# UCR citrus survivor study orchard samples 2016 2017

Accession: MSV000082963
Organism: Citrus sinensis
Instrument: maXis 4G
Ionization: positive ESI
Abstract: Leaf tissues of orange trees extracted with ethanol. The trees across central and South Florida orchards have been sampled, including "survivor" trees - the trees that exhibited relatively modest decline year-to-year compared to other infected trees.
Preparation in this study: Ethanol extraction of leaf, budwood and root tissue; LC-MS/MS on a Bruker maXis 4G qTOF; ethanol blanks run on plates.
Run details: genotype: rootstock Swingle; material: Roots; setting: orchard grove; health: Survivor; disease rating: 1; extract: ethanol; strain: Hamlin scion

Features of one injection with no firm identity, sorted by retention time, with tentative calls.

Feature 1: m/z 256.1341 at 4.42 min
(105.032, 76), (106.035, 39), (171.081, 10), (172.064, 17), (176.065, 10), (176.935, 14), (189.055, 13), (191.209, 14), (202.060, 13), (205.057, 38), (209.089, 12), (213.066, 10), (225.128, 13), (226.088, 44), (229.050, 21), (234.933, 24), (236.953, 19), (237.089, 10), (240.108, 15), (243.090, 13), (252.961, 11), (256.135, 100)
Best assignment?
Ion formula probably C16H18NO2+.

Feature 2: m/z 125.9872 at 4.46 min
(84.079, 10), (84.960, 100) CH3Cl2+, (95.050, 14), (102.969, 12), (120.968, 10), (125.988, 9) precursor
What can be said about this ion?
Ion formula probably C3H6Cl2N+.
Ranked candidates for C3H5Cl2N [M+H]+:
1,2-dichlorocyclopropan-1-amine, NC1(Cl)CC1Cl: 28%
none of these: 72%

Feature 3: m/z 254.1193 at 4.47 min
(104.917, 4), (105.003, 5), (105.034, 75) C7H5O+, (107.037, 4), (109.104, 6), (121.102, 3), (127.087, 4), (147.026, 5), (174.979, 5), (175.040, 5), (176.106, 4), (179.968, 4), (186.079, 6), (200.107, 5) C13H14NO+, (202.137, 9), (207.018, 3), (208.004, 6), (211.014, 4), (230.985, 5), (234.946, 7), (236.932, 4), (254.117, 100) precursor
Annotation?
Ion formula C16H16NO2+; adduct and structure open. A better scan would help confirm this.
